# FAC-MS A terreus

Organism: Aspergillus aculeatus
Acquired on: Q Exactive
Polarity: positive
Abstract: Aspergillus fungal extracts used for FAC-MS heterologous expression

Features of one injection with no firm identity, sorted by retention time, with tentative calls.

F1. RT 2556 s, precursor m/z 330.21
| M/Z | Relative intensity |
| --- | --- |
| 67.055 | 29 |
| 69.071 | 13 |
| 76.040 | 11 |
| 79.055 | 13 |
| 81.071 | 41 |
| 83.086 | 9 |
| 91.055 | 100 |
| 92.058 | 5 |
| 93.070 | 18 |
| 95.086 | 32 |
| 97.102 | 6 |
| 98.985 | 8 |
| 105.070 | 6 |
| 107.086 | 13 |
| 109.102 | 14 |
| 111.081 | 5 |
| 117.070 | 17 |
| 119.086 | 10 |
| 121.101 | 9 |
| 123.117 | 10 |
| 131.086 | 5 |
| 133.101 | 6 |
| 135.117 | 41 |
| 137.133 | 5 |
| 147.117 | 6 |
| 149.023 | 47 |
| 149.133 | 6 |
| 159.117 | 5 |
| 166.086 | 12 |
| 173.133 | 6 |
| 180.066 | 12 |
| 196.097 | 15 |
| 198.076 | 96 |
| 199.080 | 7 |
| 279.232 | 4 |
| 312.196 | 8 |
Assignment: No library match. No confident formula. By mass alone: 123.117 C9H15+, 121.101 C9H13+, 119.086 C9H11+, 117.070 C9H9+, 109.102 C8H13+, 107.086 C8H11+, 105.070 C8H9+, 97.102 C7H13+, 95.086 C7H11+, 93.070 C7H9+, 91.055 C7H7+, 83.086 C6H11+, 81.071 C6H9+, 79.055 C6H7+, 76.040 C2H6NO2+, 69.071 C5H9+, 67.055 C5H7+.

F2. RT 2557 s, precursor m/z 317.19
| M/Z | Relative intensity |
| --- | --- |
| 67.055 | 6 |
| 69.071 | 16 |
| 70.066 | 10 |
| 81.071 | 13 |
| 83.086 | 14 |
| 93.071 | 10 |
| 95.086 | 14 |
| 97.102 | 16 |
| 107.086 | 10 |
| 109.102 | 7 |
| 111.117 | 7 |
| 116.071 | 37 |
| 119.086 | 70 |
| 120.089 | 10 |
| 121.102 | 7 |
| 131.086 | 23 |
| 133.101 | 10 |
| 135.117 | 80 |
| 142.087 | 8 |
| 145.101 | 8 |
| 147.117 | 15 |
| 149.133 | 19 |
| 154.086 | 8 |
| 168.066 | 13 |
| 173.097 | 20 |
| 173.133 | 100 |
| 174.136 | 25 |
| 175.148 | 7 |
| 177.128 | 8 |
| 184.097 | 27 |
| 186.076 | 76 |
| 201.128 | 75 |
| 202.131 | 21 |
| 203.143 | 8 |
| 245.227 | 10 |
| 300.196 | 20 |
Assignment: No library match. No confident formula. By mass alone: 173.133 C13H17+, 147.117 C11H15+, 145.101 C11H13+, 133.101 C10H13+, 131.086 C10H11+, 121.102 C9H13+, 119.086 C9H11+, 116.071 C5H10NO2+, 111.117 C8H15+, 109.102 C8H13+, 107.086 C8H11+, 97.102 C7H13+, 95.086 C7H11+, 93.071 C7H9+, 83.086 C6H11+, 81.071 C6H9+, 70.066 C4H8N+, 69.071 C5H9+, 67.055 C5H7+.

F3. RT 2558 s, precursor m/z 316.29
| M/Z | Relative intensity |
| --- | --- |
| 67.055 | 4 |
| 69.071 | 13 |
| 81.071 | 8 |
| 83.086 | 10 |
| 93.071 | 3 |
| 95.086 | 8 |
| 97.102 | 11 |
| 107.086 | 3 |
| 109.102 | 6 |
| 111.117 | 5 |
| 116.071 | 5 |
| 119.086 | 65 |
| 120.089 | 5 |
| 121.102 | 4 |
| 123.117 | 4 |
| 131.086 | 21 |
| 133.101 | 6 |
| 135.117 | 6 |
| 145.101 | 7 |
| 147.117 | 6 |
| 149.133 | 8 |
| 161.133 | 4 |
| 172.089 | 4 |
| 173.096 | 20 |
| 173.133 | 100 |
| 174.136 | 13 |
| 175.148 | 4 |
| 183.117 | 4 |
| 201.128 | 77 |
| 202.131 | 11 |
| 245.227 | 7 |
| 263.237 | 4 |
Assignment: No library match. No confident formula. By mass alone: 109.102 C8H13+, 97.102 C7H13+, 95.086 C7H11+, 83.086 C6H11+, 81.071 C6H9+, 69.071 C5H9+.

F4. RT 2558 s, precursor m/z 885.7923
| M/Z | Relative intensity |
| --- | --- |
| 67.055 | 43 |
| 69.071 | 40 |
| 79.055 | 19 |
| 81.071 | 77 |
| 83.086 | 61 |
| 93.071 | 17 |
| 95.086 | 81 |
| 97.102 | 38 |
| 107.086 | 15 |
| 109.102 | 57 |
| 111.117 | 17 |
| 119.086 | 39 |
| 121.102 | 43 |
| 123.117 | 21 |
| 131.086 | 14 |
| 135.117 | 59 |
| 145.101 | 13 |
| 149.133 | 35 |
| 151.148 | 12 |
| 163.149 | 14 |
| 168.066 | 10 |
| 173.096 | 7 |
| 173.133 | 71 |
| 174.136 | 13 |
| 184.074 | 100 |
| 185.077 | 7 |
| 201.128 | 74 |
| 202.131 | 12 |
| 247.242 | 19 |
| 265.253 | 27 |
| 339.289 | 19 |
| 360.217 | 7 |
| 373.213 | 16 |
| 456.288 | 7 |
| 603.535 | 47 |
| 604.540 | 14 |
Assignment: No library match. No confident formula. By mass alone: 173.133 C13H17+, 163.149 C12H19+, 151.148 C11H19+, 145.101 C11H13+, 131.086 C10H11+, 123.117 C9H15+, 121.102 C9H13+, 119.086 C9H11+, 111.117 C8H15+, 109.102 C8H13+, 107.086 C8H11+, 97.102 C7H13+, 95.086 C7H11+, 93.071 C7H9+, 83.086 C6H11+, 81.071 C6H9+, 79.055 C6H7+, 69.071 C5H9+, 67.055 C5H7+.

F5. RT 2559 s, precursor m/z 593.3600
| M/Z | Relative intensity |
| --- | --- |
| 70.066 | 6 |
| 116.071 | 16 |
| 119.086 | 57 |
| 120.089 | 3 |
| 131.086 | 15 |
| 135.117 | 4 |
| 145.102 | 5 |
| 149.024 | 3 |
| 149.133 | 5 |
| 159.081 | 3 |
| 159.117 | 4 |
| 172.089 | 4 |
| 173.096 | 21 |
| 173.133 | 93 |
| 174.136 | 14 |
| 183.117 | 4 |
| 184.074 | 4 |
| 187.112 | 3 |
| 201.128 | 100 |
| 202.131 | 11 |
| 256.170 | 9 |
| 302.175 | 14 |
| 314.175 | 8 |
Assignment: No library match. No confident formula. By mass alone: 173.133 C13H17+, 145.102 C11H13+, 131.086 C10H11+, 119.086 C9H11+, 116.071 C5H10NO2+, 70.066 C4H8N+.

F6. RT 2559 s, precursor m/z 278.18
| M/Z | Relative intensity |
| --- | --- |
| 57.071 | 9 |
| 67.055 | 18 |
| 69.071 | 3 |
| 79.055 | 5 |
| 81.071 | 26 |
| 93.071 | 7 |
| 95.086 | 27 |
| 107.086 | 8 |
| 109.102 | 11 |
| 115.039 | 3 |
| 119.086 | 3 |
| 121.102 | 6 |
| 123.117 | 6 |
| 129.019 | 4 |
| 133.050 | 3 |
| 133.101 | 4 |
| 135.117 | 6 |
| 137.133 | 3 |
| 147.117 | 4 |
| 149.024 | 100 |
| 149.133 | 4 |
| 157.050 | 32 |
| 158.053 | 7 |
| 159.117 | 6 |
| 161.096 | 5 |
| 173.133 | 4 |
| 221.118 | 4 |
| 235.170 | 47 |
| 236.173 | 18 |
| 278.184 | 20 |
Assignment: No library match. No confident formula. By mass alone: 67.055 C5H7+, 57.071 C4H9+.

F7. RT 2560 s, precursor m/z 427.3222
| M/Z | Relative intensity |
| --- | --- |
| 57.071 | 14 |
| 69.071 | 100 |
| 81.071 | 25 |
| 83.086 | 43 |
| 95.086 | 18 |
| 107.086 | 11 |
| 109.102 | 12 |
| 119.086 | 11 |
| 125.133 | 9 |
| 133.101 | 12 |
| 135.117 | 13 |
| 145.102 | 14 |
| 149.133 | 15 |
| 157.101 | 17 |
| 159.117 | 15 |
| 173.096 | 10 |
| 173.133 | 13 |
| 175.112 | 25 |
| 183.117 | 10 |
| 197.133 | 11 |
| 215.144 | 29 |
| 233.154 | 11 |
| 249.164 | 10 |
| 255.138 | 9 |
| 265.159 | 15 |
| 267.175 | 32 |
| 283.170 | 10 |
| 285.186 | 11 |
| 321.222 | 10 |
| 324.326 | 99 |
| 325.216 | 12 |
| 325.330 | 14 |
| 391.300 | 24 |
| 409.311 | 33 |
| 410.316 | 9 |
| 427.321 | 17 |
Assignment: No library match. No confident formula. By mass alone: 173.133 C13H17+, 159.117 C12H15+, 157.101 C12H13+, 145.102 C11H13+, 133.101 C10H13+, 125.133 C9H17+, 119.086 C9H11+, 109.102 C8H13+, 107.086 C8H11+, 95.086 C7H11+, 83.086 C6H11+, 81.071 C6H9+, 69.071 C5H9+, 57.071 C4H9+.

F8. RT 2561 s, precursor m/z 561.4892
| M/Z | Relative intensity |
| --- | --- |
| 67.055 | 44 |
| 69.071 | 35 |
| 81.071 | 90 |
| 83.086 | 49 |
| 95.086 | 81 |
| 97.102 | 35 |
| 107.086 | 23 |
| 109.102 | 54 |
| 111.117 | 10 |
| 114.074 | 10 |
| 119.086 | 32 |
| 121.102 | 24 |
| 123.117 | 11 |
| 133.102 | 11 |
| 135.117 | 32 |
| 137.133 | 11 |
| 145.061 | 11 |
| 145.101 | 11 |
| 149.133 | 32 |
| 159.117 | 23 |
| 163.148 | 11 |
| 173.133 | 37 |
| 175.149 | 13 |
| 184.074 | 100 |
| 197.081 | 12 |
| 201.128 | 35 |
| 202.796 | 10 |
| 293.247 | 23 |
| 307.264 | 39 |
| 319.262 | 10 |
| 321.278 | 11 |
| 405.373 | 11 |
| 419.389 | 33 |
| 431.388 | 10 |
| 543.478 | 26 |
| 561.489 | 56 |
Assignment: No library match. No confident formula. By mass alone: 173.133 C13H17+, 163.148 C12H19+, 159.117 C12H15+, 145.101 C11H13+, 145.061 C5H9N2O3+, 137.133 C10H17+, 133.102 C10H13+, 123.117 C9H15+, 121.102 C9H13+, 119.086 C9H11+, 111.117 C8H15+, 109.102 C8H13+, 107.086 C8H11+, 97.102 C7H13+, 95.086 C7H11+, 83.086 C6H11+, 81.071 C6H9+, 69.071 C5H9+, 67.055 C5H7+.
